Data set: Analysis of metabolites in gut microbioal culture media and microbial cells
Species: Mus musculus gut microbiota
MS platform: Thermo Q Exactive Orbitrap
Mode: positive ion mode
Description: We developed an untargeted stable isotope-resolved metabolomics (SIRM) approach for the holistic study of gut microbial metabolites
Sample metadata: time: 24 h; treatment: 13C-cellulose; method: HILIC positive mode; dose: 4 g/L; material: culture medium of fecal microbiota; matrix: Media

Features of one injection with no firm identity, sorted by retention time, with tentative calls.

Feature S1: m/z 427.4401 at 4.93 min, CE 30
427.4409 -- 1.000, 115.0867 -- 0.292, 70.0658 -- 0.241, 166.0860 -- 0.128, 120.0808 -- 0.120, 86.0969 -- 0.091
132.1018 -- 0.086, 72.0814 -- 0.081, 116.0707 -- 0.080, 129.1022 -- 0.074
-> Low-mass fragments fit 120.0808 C8H10N+, 116.0707 C5H10NO2+, 115.0867 C5H11N2O+, 86.0969 C5H12N+, 72.0814 C4H10N+, 70.0658 C4H8N+. No confident formula. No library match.

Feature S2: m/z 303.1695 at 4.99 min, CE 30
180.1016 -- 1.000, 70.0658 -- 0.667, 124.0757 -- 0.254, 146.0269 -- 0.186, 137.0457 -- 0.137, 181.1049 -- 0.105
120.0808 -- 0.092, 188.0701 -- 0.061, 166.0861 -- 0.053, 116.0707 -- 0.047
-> Tentative composition C17H23N2O3+. The call may need more than this one scan. Estimated probability 0.54.
Annotated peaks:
  m/z 70.0658 C4H8N+
  m/z 116.0707 C5H10NO2+
  m/z 120.0808 C8H10N+
  m/z 124.0757 C7H10NO+
  m/z 166.0861 C9H12NO2+
  m/z 180.1016 C10H14NO2+
  m/z 188.0701 C11H10NO2+

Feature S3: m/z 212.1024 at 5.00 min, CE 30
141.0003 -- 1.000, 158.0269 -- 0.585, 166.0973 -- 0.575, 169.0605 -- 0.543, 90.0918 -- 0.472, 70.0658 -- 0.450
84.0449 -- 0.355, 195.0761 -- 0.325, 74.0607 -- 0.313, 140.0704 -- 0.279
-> Neutral losses: NH3 to 195.0761, CH2O2 to 166.0973. Low-mass fragments fit 169.0605 C7H9N2O3+, 166.0973 C8H12N3O+, 90.0918 C4H12NO+, 84.0449 C4H6NO+, 74.0607 C3H8NO+, 70.0658 C4H8N+. No confident formula. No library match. The spectrum may be mixed.
